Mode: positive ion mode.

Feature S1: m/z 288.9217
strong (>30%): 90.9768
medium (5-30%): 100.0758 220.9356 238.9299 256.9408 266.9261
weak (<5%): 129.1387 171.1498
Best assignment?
Likely inorganic or metal-containing ion. Confidence 0.65. Retention 15 s.

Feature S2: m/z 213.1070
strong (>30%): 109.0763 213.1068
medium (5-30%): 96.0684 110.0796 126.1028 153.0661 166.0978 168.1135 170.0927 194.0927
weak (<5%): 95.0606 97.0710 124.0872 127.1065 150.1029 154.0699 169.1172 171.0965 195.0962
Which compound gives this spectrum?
No formula scored well. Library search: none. Retention 15 s.

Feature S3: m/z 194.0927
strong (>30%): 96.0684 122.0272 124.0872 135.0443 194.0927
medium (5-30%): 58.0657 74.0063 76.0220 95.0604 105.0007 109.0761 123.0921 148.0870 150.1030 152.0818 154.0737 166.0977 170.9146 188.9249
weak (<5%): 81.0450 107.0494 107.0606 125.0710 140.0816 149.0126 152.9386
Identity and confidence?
Best ion formula, uncertain: C9H12N3O2+. Confidence 0.63. Retention 15 s.
Peak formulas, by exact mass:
  194.0927 C9H12N3O2+ (precursor)
  166.0977 C8H12N3O+ (CO lost)
  152.0818 C7H10N3O+ (C2H2O lost)
  150.1030 C8H12N3+ (CO2 lost)
  148.0870 C8H10N3+ (CH2O2 lost)
  140.0816 C6H10N3O+ (C3H2O lost)
  135.0443 C8H7O2+ (CH5N3 lost)
  125.0710 C6H9N2O+ (C3H3NO lost)
  124.0872 C6H10N3+ (C3H2O2 lost)
  123.0921 C7H11N2+ (C2HNO2 lost)
  109.0761 C6H9N2+ (C3H3NO2 lost)
  107.0606 C6H7N2+ (C3H5NO2 lost)
  95.0604 C5H7N2+ (C4H5NO2 lost)
  58.0657 C3H8N+

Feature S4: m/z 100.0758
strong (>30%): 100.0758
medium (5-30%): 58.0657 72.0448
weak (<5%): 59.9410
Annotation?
Ion C5H10NO+, likely [M+H]+ of C5H9NO; structure open. Confidence 0.83. Retention 16 s.
Ranked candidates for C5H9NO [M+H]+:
  0.21 Butyl isocyanate, CCCCN=C=O
  0.11 1-(oxiran-2-yl)azetidine, C1CN(C2CO2)C1
  0.05 1-ethylazetidin-2-one, CCN1CCC1=O
  0.63 other
Peak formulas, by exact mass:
  100.0758 C5H10NO+ (precursor)
  72.0448 C3H6NO+ (C2H4 lost)
  58.0657 C3H8N+ (C2H2O lost)

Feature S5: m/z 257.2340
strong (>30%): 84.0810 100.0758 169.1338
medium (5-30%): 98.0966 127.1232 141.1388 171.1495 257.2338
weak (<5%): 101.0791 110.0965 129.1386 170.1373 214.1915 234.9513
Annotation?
Ion C13H29N4O+, likely [M+H]+ of C13H28N4O; structure open. Confidence 0.74. Retention 17 s.
Peak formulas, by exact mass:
  257.2338 C13H29N4O+ (precursor)
  171.1495 C9H19N2O+ (C4H10N2 lost)
  169.1338 C9H17N2O+ (C4H12N2 lost)
  141.1388 C8H17N2+
  127.1232 C7H15N2+
  100.0758 C5H10NO+
  98.0966 C6H12N+
  84.0810 C5H10N+

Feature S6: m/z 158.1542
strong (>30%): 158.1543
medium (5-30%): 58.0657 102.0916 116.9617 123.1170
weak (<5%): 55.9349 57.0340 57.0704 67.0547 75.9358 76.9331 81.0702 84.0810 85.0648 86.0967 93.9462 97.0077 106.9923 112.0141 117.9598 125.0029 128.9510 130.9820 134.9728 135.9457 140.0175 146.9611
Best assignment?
Ion C9H20NO+, likely [M+H]+ of C9H19NO; structure open. Confidence 0.87. Retention 19 s.
Ranked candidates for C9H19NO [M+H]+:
  0.38 2,2,6,6-Tetramethyl-4-piperidinol, CC1(C)CC(O)CC(C)(C)N1
  0.62 other
Peak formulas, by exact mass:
  158.1543 C9H20NO+ (precursor)
  123.1170 C9H15+ (H2O + NH3 lost)
  102.0916 C5H12NO+ (C4H8 lost)
  85.0648 C5H9O+ (C4H11N lost)
  58.0657 C3H8N+
  57.0704 C4H9+
  57.0340 C3H5O+

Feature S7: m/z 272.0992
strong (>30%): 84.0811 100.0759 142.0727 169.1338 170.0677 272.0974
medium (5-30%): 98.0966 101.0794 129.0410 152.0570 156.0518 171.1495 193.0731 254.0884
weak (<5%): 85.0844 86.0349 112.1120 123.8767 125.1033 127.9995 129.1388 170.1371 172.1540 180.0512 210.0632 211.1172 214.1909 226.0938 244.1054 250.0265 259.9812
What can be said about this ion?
Neutral losses: H2O to 254.0884. No formula scored well. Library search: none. Retention 20 s.

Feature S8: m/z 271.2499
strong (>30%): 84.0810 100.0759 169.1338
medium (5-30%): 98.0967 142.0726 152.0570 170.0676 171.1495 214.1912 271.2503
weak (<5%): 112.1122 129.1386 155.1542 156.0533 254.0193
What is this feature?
Ion C14H31N4O+, likely [M+H]+ of C14H30N4O; structure open. Confidence 0.79. Retention 20 s.
Peak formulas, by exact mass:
  271.2503 C14H31N4O+ (precursor)
  214.1912 C11H24N3O+ (C3H7N lost)
  171.1495 C9H19N2O+
  169.1338 C9H17N2O+
  100.0759 C5H10NO+
  98.0967 C6H12N+
  84.0810 C5H10N+

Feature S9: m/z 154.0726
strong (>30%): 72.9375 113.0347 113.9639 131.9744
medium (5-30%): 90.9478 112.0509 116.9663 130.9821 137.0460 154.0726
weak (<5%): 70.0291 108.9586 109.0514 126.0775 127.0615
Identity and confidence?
Best ion formula, uncertain: C5H8N5O+. Much of the strong signal is not assigned to this ion. Retention 21 s.

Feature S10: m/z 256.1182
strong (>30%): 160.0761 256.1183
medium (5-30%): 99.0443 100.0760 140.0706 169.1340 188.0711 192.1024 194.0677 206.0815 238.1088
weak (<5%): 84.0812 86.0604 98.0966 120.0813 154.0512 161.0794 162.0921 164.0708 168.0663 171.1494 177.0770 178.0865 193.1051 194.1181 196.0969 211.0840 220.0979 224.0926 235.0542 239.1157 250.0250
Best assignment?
Ion C12H18NO5+, likely [M+H]+ of C12H17NO5; structure open. Confidence 0.84. Retention 22 s.
Peak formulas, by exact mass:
  256.1183 C12H18NO5+ (precursor)
  220.0979 C12H14NO3+ (2 H2O lost)
  206.0815 C11H12NO3+ (CH6O2 lost)
  194.1181 C11H16NO2+ (CH2O3 lost)
  192.1024 C11H14NO2+ (CH2O2 + H2O lost)
  188.0711 C11H10NO2+ (CH8O3 lost)
  178.0865 C10H12NO2+ (C2H6O3 lost)
  168.0663 C8H10NO3+ (C4H8O2 lost)
  164.0708 C9H10NO2+ (C3H8O3 lost)
  160.0761 C10H10NO+ (C2H8O4 lost)
  140.0706 C7H10NO2+
  100.0760 C5H10NO+
  99.0443 C5H7O2+
  86.0604 C4H8NO+
  84.0812 C5H10N+

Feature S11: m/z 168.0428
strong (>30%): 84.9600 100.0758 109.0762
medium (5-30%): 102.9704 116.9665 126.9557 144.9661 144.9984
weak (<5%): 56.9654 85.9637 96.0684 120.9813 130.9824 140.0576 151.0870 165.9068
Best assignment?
No formula scored well. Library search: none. Retention 23 s.

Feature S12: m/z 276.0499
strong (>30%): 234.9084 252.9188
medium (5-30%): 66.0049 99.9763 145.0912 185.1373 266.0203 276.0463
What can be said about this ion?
Composition C9H11KN5O3+; not identified further. This ion alone may not settle the call. Retention 23 s.

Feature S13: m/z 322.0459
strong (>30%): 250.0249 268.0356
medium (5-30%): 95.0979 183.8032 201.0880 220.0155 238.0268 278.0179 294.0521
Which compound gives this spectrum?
Formula candidates: C12H14NNaO6P+ 0.08. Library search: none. Retention 24 s.

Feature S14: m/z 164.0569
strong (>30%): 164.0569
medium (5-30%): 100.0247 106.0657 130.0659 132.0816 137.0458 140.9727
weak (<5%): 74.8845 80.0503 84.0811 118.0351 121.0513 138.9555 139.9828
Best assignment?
Ion C6H6N5O+, likely [M+H]+ of C6H5N5O; structure open. Retention 24 s.

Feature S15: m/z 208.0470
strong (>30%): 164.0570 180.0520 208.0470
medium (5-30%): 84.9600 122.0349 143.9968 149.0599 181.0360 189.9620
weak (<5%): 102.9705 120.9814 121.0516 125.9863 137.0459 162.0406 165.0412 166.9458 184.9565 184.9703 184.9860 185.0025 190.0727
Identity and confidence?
Best ion formula, uncertain: C7H6N5O3+. The call may need more than this one scan. Confidence 0.82. Retention 25 s.
Ranked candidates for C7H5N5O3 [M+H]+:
  0.42 Pterin-6-carboxylic acid, N=c1nc(O)c2nc(C(=O)O)cnc2[nH]1
  0.18 2-amino-4-hydroxypteridine-7-carboxylic acid, Nc1nc(O)c2ncc(C(=O)O)nc2n1
  0.40 other
Peak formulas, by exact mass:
  208.0470 C7H6N5O3+ (precursor)
  181.0360 C6H5N4O3+ (HCN lost)
  180.0520 C6H6N5O2+ (CO lost)
  165.0412 C6H5N4O2+ (HNCO lost)
  164.0570 C6H6N5O+ (CO2 lost)
  122.0349 C5H4N3O+ (C2H2N2O2 lost)

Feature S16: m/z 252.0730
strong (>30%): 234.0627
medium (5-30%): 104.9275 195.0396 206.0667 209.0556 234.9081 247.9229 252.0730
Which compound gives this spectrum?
Best ion formula, uncertain: C9H10N5O4+. Confidence 0.71. Retention 28 s.
Ranked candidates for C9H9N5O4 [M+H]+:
  0.23 CC(C(=O)O)c1nc2c(=O)[nH]c(N)nc2[nH]c1=O
  0.08 Nc1nc2[nH]nc(CCC(=O)O)c(=O)c2c(=O)[nH]1
  0.07 2-(9H-purin-6-ylamino)butanedioic acid, O=C(O)CC(Nc1ncnc2[nH]cnc12)C(=O)O
  0.62 other
Peak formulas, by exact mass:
  252.0730 C9H10N5O4+ (precursor)
  234.0627 C9H8N5O3+ (H2O lost)
  206.0667 C8H8N5O2+ (CH2O2 lost)
  195.0396 C8H7N2O4+ (CH3N3 lost)

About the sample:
Instrument: Q Exactive
Run details: material: Sigma chemical standard mixture; run type: standard; method: C18 reversed-phase UHPLC, Q Exactive, LC-MS/MS
Project: ONR - Primary - Standards
Keywords: metabolomics, ONR, SEED, Standards
Accession: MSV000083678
